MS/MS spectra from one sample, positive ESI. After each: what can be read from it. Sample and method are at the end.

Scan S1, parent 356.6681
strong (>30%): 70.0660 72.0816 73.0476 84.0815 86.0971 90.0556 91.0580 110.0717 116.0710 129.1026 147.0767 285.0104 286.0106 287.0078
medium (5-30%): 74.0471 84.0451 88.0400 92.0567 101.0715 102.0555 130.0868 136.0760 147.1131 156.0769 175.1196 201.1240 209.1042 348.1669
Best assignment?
By mass alone: 156.0769 C6H10N3O2+, 147.1131 C6H15N2O2+, 147.0767 C5H11N2O3+, 130.0868 C6H12NO2+, 116.0710 C5H10NO2+, 110.0717 C5H8N3+, 102.0555 C4H8NO2+, 101.0715 C4H9N2O+, 90.0556 C3H8NO2+, 88.0400 C3H6NO2+, 86.0971 C5H12N+, 84.0815 C5H10N+, 84.0451 C4H6NO+, 72.0816 C4H10N+, 70.0660 C4H8N+. Commonly read as 110.0717 (histidine immonium), 86.0971 (leucine or isoleucine immonium), 84.0815 (lysine or pipecolate immonium), though other structures fit. Retention time: 7.3 min.

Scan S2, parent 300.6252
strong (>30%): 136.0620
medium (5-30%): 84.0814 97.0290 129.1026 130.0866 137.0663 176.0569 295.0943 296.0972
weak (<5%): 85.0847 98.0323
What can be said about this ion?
By mass alone: 97.0290 C5H5O2+, 84.0814 C5H10N+. Commonly read as 84.0814 (lysine or pipecolate immonium), though other structures fit. Retention time: 7.5 min.

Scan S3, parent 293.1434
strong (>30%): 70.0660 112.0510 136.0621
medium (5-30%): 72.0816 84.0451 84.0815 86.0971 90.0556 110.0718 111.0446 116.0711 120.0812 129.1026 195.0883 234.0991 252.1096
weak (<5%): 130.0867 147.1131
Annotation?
By mass alone: 120.0812 C8H10N+, 112.0510 C4H6N3O+, 110.0718 C5H8N3+, 90.0556 C3H8NO2+, 86.0971 C5H12N+, 84.0815 C5H10N+, 84.0451 C4H6NO+, 72.0816 C4H10N+, 70.0660 C4H8N+. Commonly read as 120.0812 (phenylalanine immonium), 110.0718 (histidine immonium), 86.0971 (leucine or isoleucine immonium), though other structures fit. Retention time: 7.6 min.

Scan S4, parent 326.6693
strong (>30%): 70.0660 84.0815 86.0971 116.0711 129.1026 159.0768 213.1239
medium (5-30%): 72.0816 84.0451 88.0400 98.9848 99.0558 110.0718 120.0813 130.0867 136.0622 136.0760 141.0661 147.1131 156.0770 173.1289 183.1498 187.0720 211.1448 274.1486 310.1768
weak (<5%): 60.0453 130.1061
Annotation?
By mass alone: 120.0813 C8H10N+, 116.0711 C5H10NO2+, 110.0718 C5H8N3+, 99.0558 C4H7N2O+, 88.0400 C3H6NO2+, 86.0971 C5H12N+, 84.0815 C5H10N+, 84.0451 C4H6NO+, 72.0816 C4H10N+, 70.0660 C4H8N+. Commonly read as 86.0971 (leucine or isoleucine immonium), 84.0815 (lysine or pipecolate immonium), 70.0660 (proline immonium), though other structures fit. Retention time: 7.6 min.

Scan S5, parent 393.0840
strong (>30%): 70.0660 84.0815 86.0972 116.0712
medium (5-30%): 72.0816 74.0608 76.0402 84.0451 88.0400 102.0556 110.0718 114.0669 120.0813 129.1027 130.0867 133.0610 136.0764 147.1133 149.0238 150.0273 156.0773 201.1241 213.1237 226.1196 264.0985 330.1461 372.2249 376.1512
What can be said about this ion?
By mass alone: 156.0773 C6H10N3O2+, 147.1133 C6H15N2O2+, 136.0764 C8H10NO+, 130.0867 C6H12NO2+, 129.1027 C6H13N2O+, 120.0813 C8H10N+, 116.0712 C5H10NO2+, 114.0669 C4H8N3O+, 110.0718 C5H8N3+, 102.0556 C4H8NO2+, 88.0400 C3H6NO2+, 86.0972 C5H12N+, 84.0815 C5H10N+, 84.0451 C4H6NO+, 76.0402 C2H6NO2+, 74.0608 C3H8NO+, 72.0816 C4H10N+, 70.0660 C4H8N+. Commonly read as 110.0718 (histidine immonium), 86.0972 (leucine or isoleucine immonium), 84.0815 (lysine or pipecolate immonium), though other structures fit. Retention time: 7.7 min.

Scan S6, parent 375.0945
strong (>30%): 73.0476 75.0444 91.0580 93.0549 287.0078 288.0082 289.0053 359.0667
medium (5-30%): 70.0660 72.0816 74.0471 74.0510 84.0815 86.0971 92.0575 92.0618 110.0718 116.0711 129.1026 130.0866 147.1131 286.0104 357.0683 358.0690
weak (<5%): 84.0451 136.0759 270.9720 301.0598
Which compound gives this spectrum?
Precursor loses NH3 to 358.0690. By mass alone: 147.1131 C6H15N2O2+, 116.0711 C5H10NO2+, 110.0718 C5H8N3+, 93.0549 C3H9O3+, 86.0971 C5H12N+, 84.0815 C5H10N+, 75.0444 C3H7O2+, 72.0816 C4H10N+, 70.0660 C4H8N+. Commonly read as 84.0815 (lysine or pipecolate immonium), 70.0660 (proline immonium), though other structures fit. Retention time: 7.7 min.

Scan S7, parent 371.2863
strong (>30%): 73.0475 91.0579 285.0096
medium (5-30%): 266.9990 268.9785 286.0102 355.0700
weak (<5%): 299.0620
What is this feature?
Reads as siloxane background ion. Retention time: 7.7 min.

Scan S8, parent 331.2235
strong (>30%): 70.0660 [C4H8N+] 84.0815 [C5H10N+] 86.0971 [C5H12N+] 130.0867 [C6H12NO2+] 331.2234 [C16H31N2O5+ precursor]
medium (5-30%): 56.0504 [C3H6N+] 72.0816 [C4H10N+] 74.0608 [C3H8NO+] 84.0451 [C4H6NO+] 88.0400 [C3H6NO2+] 98.9848 110.0718 116.0711 [C5H10NO2+] 120.0813 [C8H10N+] 124.0509 129.1026 [C6H13N2O+] 147.1131 [C6H15N2O2+ loss of C10H16O3] 156.0773 171.0768 [C7H11N2O3+ loss of C9H20O2] 175.1195 187.1446 [C9H19N2O2+ loss of C7H12O3] 219.0801 268.1915 [C15H26NO3+ loss of CH5NO2]
weak (<5%): 102.0555 [C4H8NO2+] 143.1184 [C7H15N2O+ loss of C9H16O4] 184.1338 [C10H18NO2+ loss of C6H13NO3] 201.1239 [C9H17N2O3+ loss of C7H14O2] 313.2129 [C16H29N2O4+ loss of H2O]
Annotation?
Ion formula probably C16H31N2O5+. Retention time: 7.8 min.

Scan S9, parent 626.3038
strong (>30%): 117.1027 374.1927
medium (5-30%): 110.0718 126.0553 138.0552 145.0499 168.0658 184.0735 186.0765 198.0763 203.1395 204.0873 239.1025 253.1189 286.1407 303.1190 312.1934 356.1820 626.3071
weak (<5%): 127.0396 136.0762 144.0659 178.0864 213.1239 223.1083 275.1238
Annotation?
By mass alone: 126.0553 C6H8NO2+, 117.1027 C5H13N2O+, 110.0718 C5H8N3+. Retention time: 7.8 min.

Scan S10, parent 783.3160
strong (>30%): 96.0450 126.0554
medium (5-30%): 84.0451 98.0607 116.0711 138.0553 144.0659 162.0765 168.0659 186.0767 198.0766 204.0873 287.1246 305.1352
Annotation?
By mass alone: 144.0659 C6H10NO3+, 126.0554 C6H8NO2+, 116.0711 C5H10NO2+, 98.0607 C5H8NO+, 96.0450 C5H6NO+, 84.0451 C4H6NO+. Commonly read as 84.0451 (glutamate or glutamine fragment), though other structures fit. Retention time: 7.8 min.

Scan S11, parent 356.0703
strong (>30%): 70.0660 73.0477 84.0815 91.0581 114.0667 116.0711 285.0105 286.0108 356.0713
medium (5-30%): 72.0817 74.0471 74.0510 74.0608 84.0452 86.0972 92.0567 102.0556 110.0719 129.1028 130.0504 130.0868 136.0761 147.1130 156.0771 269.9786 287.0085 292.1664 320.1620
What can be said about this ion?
By mass alone: 156.0771 C6H10N3O2+, 147.1130 C6H15N2O2+, 136.0761 C8H10NO+, 130.0868 C6H12NO2+, 130.0504 C5H8NO3+, 129.1028 C6H13N2O+, 116.0711 C5H10NO2+, 114.0667 C4H8N3O+, 110.0719 C5H8N3+, 102.0556 C4H8NO2+, 86.0972 C5H12N+, 84.0815 C5H10N+, 84.0452 C4H6NO+, 74.0608 C3H8NO+, 72.0817 C4H10N+, 70.0660 C4H8N+. Commonly read as 110.0719 (histidine immonium), 84.0815 (lysine or pipecolate immonium), 70.0660 (proline immonium), though other structures fit. Retention time: 7.9 min.

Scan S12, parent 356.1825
strong (>30%): 73.0476 91.0580 114.0666 [C4H8N3O+] 286.0107 320.1611 [C16H22N3O4+ loss of 2 H2O] 356.1820 [C16H26N3O6+ precursor]
medium (5-30%): 70.0660 [C4H8N+] 72.0816 [C4H10N+] 74.0471 84.0451 [C4H6NO+] 84.0815 [C5H10N+] 86.0971 [C5H12N+] 92.0568 110.0717 [C5H8N3+] 112.0510 [C4H6N3O+] 116.0710 129.1025 [C6H13N2O+] 130.0866 [C6H12NO2+] 156.0770 [C6H10N3O2+] 285.0103 287.0076 292.1662 [C15H22N3O3+ loss of CH2O2 + H2O] 294.1818 [C15H24N3O3+ loss of CH2O3] 310.1765 [C15H24N3O4+ loss of CH2O2] 338.1716 [C16H24N3O5+ loss of H2O]
weak (<5%): 74.0608 [C3H8NO+] 120.0811 [C8H10N+] 269.9784
What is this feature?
Composition C16H26N3O6+; not identified further. This scan alone may not settle the call. Retention time: 7.9 min.

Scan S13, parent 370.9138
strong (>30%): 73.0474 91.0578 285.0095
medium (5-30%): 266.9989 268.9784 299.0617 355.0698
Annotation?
Reads as siloxane background ion. Retention time: 7.9 min.

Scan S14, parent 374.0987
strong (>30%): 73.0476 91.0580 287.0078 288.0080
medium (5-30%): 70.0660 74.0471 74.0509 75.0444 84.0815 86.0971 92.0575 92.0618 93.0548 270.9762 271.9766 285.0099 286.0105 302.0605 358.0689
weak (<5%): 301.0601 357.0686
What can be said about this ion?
By mass alone: 93.0548 C3H9O3+, 86.0971 C5H12N+, 84.0815 C5H10N+, 75.0444 C3H7O2+, 70.0660 C4H8N+. Retention time: 7.9 min.

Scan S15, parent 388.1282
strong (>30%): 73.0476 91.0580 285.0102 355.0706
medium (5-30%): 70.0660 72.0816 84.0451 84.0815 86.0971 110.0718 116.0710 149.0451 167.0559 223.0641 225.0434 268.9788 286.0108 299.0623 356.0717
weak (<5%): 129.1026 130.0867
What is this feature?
Reads as siloxane background ion. Retention time: 7.9 min.

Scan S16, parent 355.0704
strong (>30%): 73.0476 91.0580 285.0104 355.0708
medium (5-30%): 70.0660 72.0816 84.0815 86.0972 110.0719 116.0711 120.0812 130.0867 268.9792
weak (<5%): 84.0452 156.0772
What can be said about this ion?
Reads as metal adduct ion. Retention time: 8.2 min.

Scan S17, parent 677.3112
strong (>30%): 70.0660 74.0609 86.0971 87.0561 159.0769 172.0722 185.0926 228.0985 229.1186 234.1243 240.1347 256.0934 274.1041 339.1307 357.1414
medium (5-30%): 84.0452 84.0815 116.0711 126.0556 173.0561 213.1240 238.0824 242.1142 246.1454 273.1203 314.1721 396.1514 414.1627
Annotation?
By mass alone: 173.0561 C6H9N2O4+, 172.0722 C6H10N3O3+, 159.0769 C6H11N2O3+, 126.0556 C6H8NO2+, 116.0711 C5H10NO2+, 87.0561 C3H7N2O+, 86.0971 C5H12N+, 84.0815 C5H10N+, 84.0452 C4H6NO+, 74.0609 C3H8NO+, 70.0660 C4H8N+. Commonly read as 86.0971 (leucine or isoleucine immonium), 84.0815 (lysine or pipecolate immonium), 84.0452 (glutamate or glutamine fragment), though other structures fit. Retention time: 8.3 min.

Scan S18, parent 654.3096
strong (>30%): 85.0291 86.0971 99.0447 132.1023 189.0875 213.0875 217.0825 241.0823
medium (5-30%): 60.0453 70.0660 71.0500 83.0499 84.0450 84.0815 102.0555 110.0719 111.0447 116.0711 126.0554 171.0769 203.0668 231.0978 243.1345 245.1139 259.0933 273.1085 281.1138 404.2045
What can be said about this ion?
By mass alone: 171.0769 C7H11N2O3+, 126.0554 C6H8NO2+, 116.0711 C5H10NO2+, 111.0447 C6H7O2+, 110.0719 C5H8N3+, 102.0555 C4H8NO2+, 99.0447 C5H7O2+, 86.0971 C5H12N+, 85.0291 C4H5O2+, 84.0815 C5H10N+, 84.0450 C4H6NO+, 83.0499 C5H7O+, 71.0500 C4H7O+, 70.0660 C4H8N+, 60.0453 C2H6NO+. Commonly read as 86.0971 (leucine or isoleucine immonium), 70.0660 (proline immonium), though other structures fit. Retention time: 8.3 min.

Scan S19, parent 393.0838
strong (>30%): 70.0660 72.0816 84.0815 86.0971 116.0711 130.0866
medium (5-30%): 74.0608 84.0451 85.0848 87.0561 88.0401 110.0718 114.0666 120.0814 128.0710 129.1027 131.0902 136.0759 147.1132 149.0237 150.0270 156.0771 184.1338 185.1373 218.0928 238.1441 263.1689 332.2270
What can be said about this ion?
By mass alone: 156.0771 C6H10N3O2+, 147.1132 C6H15N2O2+, 129.1027 C6H13N2O+, 128.0710 C6H10NO2+, 120.0814 C8H10N+, 116.0711 C5H10NO2+, 114.0666 C4H8N3O+, 110.0718 C5H8N3+, 88.0401 C3H6NO2+, 87.0561 C3H7N2O+, 86.0971 C5H12N+, 84.0815 C5H10N+, 84.0451 C4H6NO+, 74.0608 C3H8NO+, 72.0816 C4H10N+, 70.0660 C4H8N+. Commonly read as 110.0718 (histidine immonium), 84.0815 (lysine or pipecolate immonium), 84.0451 (glutamate or glutamine fragment), though other structures fit. Retention time: 8.4 min.

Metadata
Source: Mus musculus
Mass spectrometer: Q-Exactive
Study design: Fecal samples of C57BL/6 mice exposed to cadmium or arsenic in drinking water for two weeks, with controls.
Medium: drinking water
Material: feces
Time: 2 weeks exposure
Strain: C57BL/6
Method: nanoLC Q-Exactive positive DDA
Data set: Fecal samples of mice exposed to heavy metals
